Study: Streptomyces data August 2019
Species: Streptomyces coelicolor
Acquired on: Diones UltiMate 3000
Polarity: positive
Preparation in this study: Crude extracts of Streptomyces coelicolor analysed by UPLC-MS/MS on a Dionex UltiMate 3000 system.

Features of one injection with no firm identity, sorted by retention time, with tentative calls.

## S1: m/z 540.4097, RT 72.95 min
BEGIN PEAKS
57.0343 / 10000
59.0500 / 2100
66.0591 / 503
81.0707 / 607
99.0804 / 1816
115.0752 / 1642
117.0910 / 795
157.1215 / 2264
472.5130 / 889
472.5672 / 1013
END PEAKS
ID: Ion C27H58NO9+, likely [M+NH4]+ of C27H54O9; structure open. Likely class: Organooxygen compounds. (p = 0.88).
Candidates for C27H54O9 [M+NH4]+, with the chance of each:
  C=CCOCC(C)OCC(C)OCC(C)OCC(C)OCC(C)OCC(C)OCC(C)OCC(C)O (in silico), p=0.19
  C=CCOC(C)COC(C)COC(C)COC(C)COC(C)COC(C)COC(C)COC(C)CO (in silico), p=0.03
  none of these, p=0.78
Fragment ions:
  m/z 157.1215 C9H17O2+
  m/z 117.0910 C6H13O2+
  m/z 115.0752 C6H11O2+
  m/z 99.0804 C6H11O+
  m/z 81.0707 C6H9+
  m/z 59.0500 C3H7O+
  m/z 57.0343 C3H5O+

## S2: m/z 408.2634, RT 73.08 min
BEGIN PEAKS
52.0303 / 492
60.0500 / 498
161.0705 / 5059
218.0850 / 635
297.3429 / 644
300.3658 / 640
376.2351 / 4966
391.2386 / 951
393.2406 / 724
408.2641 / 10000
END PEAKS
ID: Ion C25H34N3O2+, likely [M+H]+ of C25H33N3O2; structure open. A better scan would help confirm this. (p = 0.70).
Candidates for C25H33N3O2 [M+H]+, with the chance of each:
  Premarineosin A, COC1=CC(c2ccc[nH]2)=NC12OC(C)CC1CCCCCCCc3ccc([nH]3)C12, p=0.27
  COC1=CC(c2ccc[nH]2)=NC1=Cc1ccc(CCCCCCCCCC(C)=O)[nH]1, p=0.05
  none of these, p=0.68
Fragment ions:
  m/z 408.2641 C25H34N3O2+ precursor
  m/z 393.2406 C24H31N3O2+•
  m/z 391.2386 C25H31N2O2+
  m/z 376.2351 C24H30N3O+
  m/z 161.0705 C9H9N2O+

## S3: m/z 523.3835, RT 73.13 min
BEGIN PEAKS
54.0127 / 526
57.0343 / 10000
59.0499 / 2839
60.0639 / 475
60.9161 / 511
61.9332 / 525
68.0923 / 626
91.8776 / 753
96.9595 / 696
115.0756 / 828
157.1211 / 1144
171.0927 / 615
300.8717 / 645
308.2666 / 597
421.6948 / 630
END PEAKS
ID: Ion C27H55O9+, likely [M+H]+ of C27H54O9; structure open. Likely class: Organooxygen compounds. A better scan would help confirm this. (p = 0.86).
Candidates, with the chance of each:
  PPG (9), CC(O)COC(C)COC(C)COC(C)COC(C)COC(C)COC(C)COC(C)COC(C)CO as [M+H-H2O]+, p=0.13
  C=CCOCC(C)OCC(C)OCC(C)OCC(C)OCC(C)OCC(C)OCC(C)OCC(C)O as [M+H]+ (in silico), p=0.11
  C=CCOC(C)COC(C)COC(C)COC(C)COC(C)COC(C)COC(C)COC(C)CO as [M+H]+ (in silico), p=0.03
  none of these, p=0.73
Fragment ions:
  m/z 157.1211 C9H17O2+
  m/z 115.0756 C6H11O2+
  m/z 59.0499 C3H7O+
  m/z 57.0343 C3H5O+

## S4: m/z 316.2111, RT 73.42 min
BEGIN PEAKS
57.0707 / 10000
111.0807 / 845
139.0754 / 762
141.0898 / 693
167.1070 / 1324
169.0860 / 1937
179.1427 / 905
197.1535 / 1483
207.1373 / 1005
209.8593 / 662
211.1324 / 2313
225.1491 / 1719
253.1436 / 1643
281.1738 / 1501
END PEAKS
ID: Ion C16H30NO5+, likely [M+NH4]+ of C16H26O5; structure open. (p = 0.85).
Fragment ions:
  m/z 281.1738 C16H25O4+
  m/z 253.1436 C14H21O4+
  m/z 225.1491 C13H21O3+
  m/z 211.1324 C12H19O3+
  m/z 207.1373 C13H19O2+
  m/z 197.1535 C12H21O2+
  m/z 179.1427 C12H19O+
  m/z 169.0860 C9H13O3+
  m/z 167.1070 C10H15O2+
  m/z 141.0898 C8H13O2+
  m/z 139.0754 C8H11O2+
  m/z 111.0807 C7H11O+
  m/z 57.0707 C4H9+

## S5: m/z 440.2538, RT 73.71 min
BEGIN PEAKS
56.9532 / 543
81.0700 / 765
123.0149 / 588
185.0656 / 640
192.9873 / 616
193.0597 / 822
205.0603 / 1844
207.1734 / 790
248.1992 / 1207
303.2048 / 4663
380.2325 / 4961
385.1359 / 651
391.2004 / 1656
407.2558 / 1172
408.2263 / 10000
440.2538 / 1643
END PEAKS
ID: Ranked ion formulas (unconfirmed): C25H34N3O4+ (79% of fragment height). Precursor loses CH4O to 408.2263, C2H4O2 to 380.2325. Fragments with one fitting formula: 81.0700 C6H9+.

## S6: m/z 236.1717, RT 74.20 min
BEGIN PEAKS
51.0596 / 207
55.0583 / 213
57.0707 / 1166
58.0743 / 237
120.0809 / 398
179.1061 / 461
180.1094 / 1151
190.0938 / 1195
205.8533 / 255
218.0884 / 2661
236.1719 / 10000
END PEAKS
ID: Precursor loses C4H8 to 180.1094.

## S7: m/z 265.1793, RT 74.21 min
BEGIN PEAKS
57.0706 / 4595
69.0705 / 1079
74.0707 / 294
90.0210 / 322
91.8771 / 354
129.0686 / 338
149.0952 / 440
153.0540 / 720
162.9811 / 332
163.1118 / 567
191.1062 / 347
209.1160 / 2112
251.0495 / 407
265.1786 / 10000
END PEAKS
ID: Ion C16H25O3+, likely [M+H]+ of C16H24O3; structure open. (p = 0.90).
Fragment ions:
  m/z 265.1786 C16H25O3+ precursor
  m/z 209.1160 C12H17O3+
  m/z 191.1062 C12H15O2+
  m/z 163.1118 C11H15O+
  m/z 153.0540 C8H9O3+
  m/z 149.0952 C10H13O+
  m/z 129.0686 C10H9+
  m/z 69.0705 C5H9+
  m/z 57.0706 C4H9+

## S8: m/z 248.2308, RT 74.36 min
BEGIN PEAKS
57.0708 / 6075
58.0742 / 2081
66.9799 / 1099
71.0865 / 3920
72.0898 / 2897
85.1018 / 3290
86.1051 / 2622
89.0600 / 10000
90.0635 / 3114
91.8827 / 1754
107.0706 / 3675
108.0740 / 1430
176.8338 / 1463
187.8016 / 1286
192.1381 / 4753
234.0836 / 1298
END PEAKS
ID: Best ion formula, uncertain: C14H31O3+. What was isolated is the M+1 isotope of that ion.

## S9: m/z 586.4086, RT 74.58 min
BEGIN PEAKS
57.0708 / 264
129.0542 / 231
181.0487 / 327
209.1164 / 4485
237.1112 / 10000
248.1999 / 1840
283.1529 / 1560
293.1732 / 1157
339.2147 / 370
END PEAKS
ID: Ranked ion formulas (unconfirmed): C35H56NO6+ (96% of fragment height); C28H61NO9P+ (96% of fragment height).

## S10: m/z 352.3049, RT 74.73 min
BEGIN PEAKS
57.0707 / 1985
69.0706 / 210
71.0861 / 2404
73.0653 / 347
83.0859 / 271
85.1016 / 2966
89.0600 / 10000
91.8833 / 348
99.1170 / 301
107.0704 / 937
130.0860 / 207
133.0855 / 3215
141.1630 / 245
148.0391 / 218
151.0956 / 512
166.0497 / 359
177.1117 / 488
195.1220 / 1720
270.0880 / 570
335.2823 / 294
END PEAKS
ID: Tentatively 2-[2-[2-(2-decoxyethoxy)ethoxy]ethoxy]ethanol, CCCCCCCCCCOCCOCCOCCOCCO or a related isomer (C18H38O5, [M+NH4]+). Likely class: Organooxygen compounds. (p = 0.58).
Candidates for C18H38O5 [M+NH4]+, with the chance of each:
  2-[2-[2-(2-decoxyethoxy)ethoxy]ethoxy]ethanol, CCCCCCCCCCOCCOCCOCCOCCO, p=0.58
  2-[2-[2-[2-(8-methylnonoxy)ethoxy]ethoxy]ethoxy]ethanol, CC(C)CCCCCCCOCCOCCOCCOCCO, p=0.08
  none of these, p=0.34
Fragment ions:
  m/z 195.1220 C8H19O5+
  m/z 151.0956 C6H15O4+
  m/z 107.0704 C4H11O3+
  m/z 85.1016 C6H13+
  m/z 71.0861 C5H11+
  m/z 57.0707 C4H9+

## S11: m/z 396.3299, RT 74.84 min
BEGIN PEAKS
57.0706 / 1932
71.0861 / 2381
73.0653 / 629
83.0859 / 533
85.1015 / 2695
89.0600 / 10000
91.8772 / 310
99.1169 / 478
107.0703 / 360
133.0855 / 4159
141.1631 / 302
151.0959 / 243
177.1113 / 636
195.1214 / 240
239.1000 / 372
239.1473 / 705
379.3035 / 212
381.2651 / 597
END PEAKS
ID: Tentatively 2-[2-[2-[2-(2-decoxyethoxy)ethoxy]ethoxy]ethoxy]ethanol, CCCCCCCCCCOCCOCCOCCOCCOCCO or a related isomer (C20H42O6, [M+NH4]+). Likely class: Organooxygen compounds. (p = 0.52).
Candidates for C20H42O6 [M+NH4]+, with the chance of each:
  2-[2-[2-[2-(2-decoxyethoxy)ethoxy]ethoxy]ethoxy]ethanol, CCCCCCCCCCOCCOCCOCCOCCOCCO, p=0.52
  CCCCC(C)CCCCOCCOCCOCCOCCOCCO, p=0.06
  CCCCCCC(C)CCOCCOCCOCCOCCOCCO, p=0.05
  CC(C)CCCCCCCOCCOCCOCCOCCOCCO, p=0.04
  CCCCCC(C)CCCOCCOCCOCCOCCOCCO, p=0.04
  none of these, p=0.29
Fragment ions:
  m/z 239.1473 C10H23O6+
  m/z 177.1113 C8H17O4+
  m/z 133.0855 C6H13O3+
  m/z 99.1169 C7H15+
  m/z 89.0600 C4H9O2+
  m/z 85.1015 C6H13+
  m/z 83.0859 C6H11+
  m/z 73.0653 C4H9O+
  m/z 71.0861 C5H11+
  m/z 57.0706 C4H9+

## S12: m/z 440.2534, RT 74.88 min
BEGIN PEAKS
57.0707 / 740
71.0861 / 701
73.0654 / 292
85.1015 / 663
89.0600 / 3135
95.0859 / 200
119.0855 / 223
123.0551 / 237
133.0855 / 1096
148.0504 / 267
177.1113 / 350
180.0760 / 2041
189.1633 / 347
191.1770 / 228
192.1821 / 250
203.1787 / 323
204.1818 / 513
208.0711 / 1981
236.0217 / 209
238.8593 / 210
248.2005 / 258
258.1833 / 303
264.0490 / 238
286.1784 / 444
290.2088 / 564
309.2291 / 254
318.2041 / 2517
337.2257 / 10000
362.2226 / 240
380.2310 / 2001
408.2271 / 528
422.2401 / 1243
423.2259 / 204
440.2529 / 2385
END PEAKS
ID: Ion C25H34N3O4+, likely [M+H]+ of C25H33N3O4; structure open. (p = 0.73).
Fragment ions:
  m/z 440.2529 C25H34N3O4+ precursor
  m/z 422.2401 C25H32N3O3+
  m/z 408.2271 C24H30N3O3+
  m/z 380.2310 C23H30N3O2+
  m/z 337.2257 C22H29N2O+
  m/z 318.2041 C19H28NO3+
  m/z 290.2088 C18H28NO2+
  m/z 286.1784 C18H24NO2+
  m/z 208.0711 C9H10N3O3+
  m/z 180.0760 C8H10N3O2+
  m/z 85.1015 C6H13+
  m/z 71.0861 C5H11+
  m/z 57.0707 C4H9+

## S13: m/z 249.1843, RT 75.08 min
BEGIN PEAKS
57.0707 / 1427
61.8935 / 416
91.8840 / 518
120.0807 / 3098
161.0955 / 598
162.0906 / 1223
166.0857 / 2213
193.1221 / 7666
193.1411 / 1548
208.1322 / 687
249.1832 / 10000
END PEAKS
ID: Precursor loses C4H8 to 193.1221. Fragments with one fitting formula: 57.0707 C4H9+.

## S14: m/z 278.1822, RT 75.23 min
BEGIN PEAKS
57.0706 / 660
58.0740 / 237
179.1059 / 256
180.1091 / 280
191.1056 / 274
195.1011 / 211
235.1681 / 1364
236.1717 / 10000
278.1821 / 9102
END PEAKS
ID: Precursor loses C2H2O to 236.1717. Fragments with one fitting formula: 57.0706 C4H9+.

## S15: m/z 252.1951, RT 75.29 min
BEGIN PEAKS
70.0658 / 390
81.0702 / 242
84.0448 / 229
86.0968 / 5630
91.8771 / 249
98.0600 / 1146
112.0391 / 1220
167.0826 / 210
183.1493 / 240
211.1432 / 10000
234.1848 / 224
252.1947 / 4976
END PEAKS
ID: Ion formula C15H26NO2+; adduct and structure open.

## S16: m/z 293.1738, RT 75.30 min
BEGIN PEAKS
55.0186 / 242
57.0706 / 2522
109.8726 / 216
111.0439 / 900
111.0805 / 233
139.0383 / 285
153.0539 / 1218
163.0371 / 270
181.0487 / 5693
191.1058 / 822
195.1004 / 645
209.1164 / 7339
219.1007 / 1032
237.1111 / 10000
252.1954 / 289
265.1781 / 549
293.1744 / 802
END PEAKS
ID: Ion C17H25O4+, likely [M+H]+ of C17H24O4; structure open. (p = 0.82).
Fragment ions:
  m/z 293.1744 C17H25O4+ precursor
  m/z 265.1781 C16H25O3+
  m/z 237.1111 C13H17O4+
  m/z 219.1007 C13H15O3+
  m/z 209.1164 C12H17O3+
  m/z 195.1004 C11H15O3+
  m/z 191.1058 C12H15O2+
  m/z 181.0487 C9H9O4+
  m/z 153.0539 C8H9O3+
  m/z 111.0439 C6H7O2+
  m/z 57.0706 C4H9+
